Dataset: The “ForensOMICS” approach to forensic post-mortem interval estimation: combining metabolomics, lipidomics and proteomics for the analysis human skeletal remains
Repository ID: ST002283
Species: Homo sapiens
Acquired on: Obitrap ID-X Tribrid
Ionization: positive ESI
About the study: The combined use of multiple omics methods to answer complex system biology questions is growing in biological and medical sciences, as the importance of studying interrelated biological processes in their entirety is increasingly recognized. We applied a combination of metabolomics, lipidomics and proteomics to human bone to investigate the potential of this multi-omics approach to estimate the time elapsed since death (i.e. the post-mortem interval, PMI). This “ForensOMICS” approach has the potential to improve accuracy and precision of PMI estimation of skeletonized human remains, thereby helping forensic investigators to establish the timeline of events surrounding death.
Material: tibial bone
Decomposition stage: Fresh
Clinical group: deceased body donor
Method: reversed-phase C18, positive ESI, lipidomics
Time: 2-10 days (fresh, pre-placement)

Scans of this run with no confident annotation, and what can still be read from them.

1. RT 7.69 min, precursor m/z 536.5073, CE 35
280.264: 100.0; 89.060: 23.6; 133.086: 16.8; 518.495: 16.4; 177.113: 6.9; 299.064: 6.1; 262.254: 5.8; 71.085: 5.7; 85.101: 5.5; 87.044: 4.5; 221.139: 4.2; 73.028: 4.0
Low-mass fragments fit 89.060 C4H9O2+, 85.101 C6H13+, 71.085 C5H11+. No confident formula. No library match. The spectrum may be mixed.

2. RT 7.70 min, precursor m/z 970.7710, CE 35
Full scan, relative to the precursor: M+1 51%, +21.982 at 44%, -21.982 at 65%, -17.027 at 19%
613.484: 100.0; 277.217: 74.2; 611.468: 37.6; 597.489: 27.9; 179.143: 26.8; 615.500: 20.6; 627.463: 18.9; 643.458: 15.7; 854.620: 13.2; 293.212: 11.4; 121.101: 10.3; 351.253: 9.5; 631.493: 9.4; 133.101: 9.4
Assigned ions: 615.500 C39H67O5+, 613.484 C39H65O5+, 611.468 C39H63O5+, 597.489 C39H65O4+, 277.217 C18H29O2+, 179.143 C12H19O+. Tentative composition C59H104NO9+.

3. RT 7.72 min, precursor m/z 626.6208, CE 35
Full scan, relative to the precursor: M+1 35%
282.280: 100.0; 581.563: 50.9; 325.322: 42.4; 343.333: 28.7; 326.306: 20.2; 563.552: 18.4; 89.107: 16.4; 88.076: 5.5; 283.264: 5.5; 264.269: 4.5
Losses from the precursor: C2H7N to 581.563. Tentative composition C38H80N3O3+. This ion alone may not settle the call. (p = 0.53)

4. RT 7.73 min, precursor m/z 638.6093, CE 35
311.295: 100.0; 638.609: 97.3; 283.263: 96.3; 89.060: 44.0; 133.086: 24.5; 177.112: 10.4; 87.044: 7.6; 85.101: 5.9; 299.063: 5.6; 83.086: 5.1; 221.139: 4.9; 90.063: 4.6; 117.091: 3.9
Ion formula C40H80NO4+; adduct and structure open. A better scan would help confirm this. (p = 0.93) The spectrum may be mixed.

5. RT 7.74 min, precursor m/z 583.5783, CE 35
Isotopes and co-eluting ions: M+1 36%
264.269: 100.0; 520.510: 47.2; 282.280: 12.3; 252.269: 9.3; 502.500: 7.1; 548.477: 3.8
Peaks explained: 520.510 C34H66NO2+, 282.280 C18H36NO+, 264.269 C18H34N+. Tentatively the lipid Cer 36:1;O2 (C36H71NO3, [M+NH4]+). (p = 0.62)

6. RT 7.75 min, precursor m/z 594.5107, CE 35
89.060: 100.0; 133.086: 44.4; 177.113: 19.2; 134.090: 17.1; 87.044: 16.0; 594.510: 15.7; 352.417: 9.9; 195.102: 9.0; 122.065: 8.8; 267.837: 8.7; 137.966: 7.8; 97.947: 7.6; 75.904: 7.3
Low-mass fragments fit 89.060 C4H9O2+, 87.044 C4H7O2+. No confident formula. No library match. The spectrum may be mixed.

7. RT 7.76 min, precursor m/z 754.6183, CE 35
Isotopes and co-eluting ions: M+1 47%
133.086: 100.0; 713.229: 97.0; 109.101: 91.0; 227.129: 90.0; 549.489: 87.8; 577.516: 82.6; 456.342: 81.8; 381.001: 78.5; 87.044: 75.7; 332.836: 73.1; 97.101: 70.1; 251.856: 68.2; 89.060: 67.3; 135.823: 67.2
Tentative composition C44H84NO8+. A better scan would help confirm this.

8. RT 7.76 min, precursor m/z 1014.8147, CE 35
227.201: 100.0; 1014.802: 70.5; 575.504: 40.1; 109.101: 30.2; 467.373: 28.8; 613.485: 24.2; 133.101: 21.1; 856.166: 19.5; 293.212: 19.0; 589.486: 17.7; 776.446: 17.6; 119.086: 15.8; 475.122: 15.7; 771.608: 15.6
Low-mass fragments fit 119.086 C9H11+, 109.101 C8H13+. No confident formula. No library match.

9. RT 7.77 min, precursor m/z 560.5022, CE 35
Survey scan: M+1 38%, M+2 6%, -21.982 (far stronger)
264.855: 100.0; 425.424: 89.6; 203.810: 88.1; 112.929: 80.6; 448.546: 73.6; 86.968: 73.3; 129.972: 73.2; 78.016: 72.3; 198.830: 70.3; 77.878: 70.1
Ion formula C34H67NNaO3+; adduct and structure open. This ion alone may not settle the call. Much of the strong signal is not assigned to this ion.

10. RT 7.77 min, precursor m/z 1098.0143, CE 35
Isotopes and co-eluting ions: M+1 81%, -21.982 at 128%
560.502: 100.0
Ion formula C68H134N2NaO6+; adduct and structure open. This ion alone may not settle the call. Much of the strong signal is not assigned to this ion.

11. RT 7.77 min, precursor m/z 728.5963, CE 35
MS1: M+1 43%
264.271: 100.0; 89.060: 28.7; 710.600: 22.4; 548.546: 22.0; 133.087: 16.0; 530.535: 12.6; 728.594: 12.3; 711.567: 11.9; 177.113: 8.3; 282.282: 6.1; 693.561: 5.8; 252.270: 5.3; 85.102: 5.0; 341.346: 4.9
Losses from the precursor: NH3 to 711.567. Tentative composition C42H83NO6P+. This ion alone may not settle the call.

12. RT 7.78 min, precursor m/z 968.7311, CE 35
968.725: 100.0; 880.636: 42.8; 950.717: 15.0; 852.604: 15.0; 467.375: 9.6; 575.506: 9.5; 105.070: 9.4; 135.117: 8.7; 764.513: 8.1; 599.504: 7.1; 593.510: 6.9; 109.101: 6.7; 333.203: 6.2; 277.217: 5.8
Losses from the precursor: H2O to 950.717. Low-mass fragments fit 135.117 C10H15+, 109.101 C8H13+, 105.070 C8H9+. No confident formula. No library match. The spectrum may be mixed.

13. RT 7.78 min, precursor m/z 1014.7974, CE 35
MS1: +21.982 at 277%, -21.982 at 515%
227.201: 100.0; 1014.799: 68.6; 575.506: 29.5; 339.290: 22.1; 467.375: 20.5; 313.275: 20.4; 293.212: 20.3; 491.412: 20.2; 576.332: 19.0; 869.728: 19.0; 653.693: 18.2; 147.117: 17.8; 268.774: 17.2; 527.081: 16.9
Low-mass fragments fit 147.117 C11H15+. No confident formula. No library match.

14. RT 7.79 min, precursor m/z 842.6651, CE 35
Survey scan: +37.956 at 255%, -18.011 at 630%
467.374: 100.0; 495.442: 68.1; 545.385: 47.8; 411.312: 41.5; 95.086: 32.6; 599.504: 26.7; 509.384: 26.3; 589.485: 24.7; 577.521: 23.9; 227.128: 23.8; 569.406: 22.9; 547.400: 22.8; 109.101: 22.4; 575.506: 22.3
Tentative composition C48H93NO8P+. A better scan would help confirm this. (p = 0.74)

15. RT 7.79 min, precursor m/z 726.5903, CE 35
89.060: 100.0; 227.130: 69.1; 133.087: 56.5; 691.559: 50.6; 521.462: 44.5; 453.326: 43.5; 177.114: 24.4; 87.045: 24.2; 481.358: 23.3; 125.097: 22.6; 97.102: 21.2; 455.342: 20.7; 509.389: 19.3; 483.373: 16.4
Tentative composition C42H80NO8+. The spectrum may be mixed.

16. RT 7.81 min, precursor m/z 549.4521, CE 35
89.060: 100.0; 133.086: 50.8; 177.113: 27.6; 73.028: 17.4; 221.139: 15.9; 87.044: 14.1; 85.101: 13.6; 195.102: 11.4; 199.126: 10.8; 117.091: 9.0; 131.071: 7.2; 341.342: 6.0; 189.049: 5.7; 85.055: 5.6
Tentative composition C34H61O5+. This ion alone may not settle the call. (p = 0.58) The spectrum may be mixed.

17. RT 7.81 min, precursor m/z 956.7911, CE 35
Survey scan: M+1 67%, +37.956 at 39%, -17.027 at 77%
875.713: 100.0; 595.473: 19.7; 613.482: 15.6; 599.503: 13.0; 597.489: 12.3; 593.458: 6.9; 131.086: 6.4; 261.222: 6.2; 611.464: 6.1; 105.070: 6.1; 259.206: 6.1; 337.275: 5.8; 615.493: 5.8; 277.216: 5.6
Low-mass fragments fit 131.086 C10H11+, 105.070 C8H9+. No confident formula. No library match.

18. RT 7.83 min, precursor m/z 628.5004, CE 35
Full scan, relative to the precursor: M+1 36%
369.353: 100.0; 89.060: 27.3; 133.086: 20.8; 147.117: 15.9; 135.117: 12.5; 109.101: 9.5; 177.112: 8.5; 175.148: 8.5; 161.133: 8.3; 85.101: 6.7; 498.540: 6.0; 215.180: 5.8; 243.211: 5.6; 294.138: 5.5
Tentative composition C32H70NO10+. A better scan would help confirm this.

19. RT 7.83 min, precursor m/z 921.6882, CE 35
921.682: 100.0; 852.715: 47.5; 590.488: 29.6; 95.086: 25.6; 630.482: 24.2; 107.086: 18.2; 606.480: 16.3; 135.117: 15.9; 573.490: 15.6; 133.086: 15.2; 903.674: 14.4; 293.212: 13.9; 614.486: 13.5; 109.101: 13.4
Losses from the precursor: H2O to 903.674. Low-mass fragments fit 135.117 C10H15+, 109.101 C8H13+, 107.086 C8H11+, 95.086 C7H11+. No confident formula. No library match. The spectrum may be mixed.

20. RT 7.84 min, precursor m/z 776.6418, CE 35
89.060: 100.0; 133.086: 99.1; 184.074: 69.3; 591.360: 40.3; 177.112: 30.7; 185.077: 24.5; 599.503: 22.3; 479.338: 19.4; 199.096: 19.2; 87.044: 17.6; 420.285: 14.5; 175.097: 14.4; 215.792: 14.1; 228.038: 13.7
Low-mass fragments fit 89.060 C4H9O2+, 87.044 C4H7O2+. No confident formula. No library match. The spectrum may be mixed.

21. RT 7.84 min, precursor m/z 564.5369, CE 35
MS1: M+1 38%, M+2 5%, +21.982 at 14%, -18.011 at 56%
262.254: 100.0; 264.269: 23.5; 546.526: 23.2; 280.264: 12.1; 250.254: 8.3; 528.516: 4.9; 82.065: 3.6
Losses from the precursor: H2O to 546.526. Peaks explained: 546.526 C36H68NO2+, 528.516 C36H66NO+, 280.264 C18H34NO+, 264.269 C18H34N+, 262.254 C18H32N+, 250.254 C17H32N+. Tentatively the lipid Cer 36:2;O2 (C36H69NO3, [M+H]+). (p = 0.64)

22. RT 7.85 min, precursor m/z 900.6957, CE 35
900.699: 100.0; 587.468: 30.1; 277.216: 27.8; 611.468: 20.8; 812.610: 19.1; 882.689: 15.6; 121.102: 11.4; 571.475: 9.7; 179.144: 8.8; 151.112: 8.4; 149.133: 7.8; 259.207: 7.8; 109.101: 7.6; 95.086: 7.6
Low-mass fragments fit 151.112 C10H15O+, 149.133 C11H17+, 121.102 C9H13+, 109.101 C8H13+, 95.086 C7H11+. No confident formula. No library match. The spectrum may be mixed.

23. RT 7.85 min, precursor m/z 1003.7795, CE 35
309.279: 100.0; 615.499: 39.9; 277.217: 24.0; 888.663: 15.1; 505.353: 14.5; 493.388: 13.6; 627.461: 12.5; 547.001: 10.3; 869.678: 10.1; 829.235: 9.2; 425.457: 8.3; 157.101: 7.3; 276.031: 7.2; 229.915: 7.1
Low-mass fragments fit 157.101 C12H13+. No confident formula. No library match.

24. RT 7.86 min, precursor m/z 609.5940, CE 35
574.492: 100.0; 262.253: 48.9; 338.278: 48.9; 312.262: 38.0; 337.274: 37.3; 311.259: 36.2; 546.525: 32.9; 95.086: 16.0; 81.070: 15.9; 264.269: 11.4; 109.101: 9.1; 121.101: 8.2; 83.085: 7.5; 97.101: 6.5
Peaks explained: 546.525 C36H68NO2+, 311.259 C19H35O3+, 262.253 C18H32N+. Ion formula C38H77N2O3+; adduct and structure open. Much of the strong signal is not assigned to this ion.

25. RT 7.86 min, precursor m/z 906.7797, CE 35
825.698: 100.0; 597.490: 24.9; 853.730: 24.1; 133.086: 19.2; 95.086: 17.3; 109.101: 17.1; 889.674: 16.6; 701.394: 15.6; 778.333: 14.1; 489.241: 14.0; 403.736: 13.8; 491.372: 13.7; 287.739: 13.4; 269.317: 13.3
Tentative composition C55H104NO8+.

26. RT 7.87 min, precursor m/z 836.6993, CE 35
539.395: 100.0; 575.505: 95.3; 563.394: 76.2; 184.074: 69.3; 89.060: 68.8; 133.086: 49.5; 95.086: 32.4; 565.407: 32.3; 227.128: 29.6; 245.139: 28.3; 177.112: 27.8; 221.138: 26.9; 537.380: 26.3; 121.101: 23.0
Low-mass fragments fit 121.101 C9H13+, 95.086 C7H11+, 89.060 C4H9O2+. No confident formula. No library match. The spectrum may be mixed.

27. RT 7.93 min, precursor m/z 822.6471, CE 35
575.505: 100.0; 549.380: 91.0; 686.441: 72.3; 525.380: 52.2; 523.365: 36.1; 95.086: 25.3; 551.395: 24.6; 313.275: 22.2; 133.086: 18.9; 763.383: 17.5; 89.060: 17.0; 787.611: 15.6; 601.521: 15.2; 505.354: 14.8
Low-mass fragments fit 95.086 C7H11+, 89.060 C4H9O2+. No confident formula. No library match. The spectrum may be mixed.

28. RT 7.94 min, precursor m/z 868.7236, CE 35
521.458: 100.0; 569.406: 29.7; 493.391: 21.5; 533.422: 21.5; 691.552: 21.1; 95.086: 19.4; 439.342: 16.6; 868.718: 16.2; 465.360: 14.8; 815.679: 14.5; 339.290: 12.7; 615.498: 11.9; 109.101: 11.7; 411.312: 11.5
Low-mass fragments fit 109.101 C8H13+, 95.086 C7H11+. No confident formula. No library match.

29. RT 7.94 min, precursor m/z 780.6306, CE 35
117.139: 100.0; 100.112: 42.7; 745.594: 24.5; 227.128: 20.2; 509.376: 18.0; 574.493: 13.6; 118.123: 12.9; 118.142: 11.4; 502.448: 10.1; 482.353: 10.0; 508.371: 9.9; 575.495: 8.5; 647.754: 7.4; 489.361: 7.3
Losses from the precursor: H2O + NH3 to 745.594. Tentative composition C46H87NO6P+. This ion alone may not settle the call.
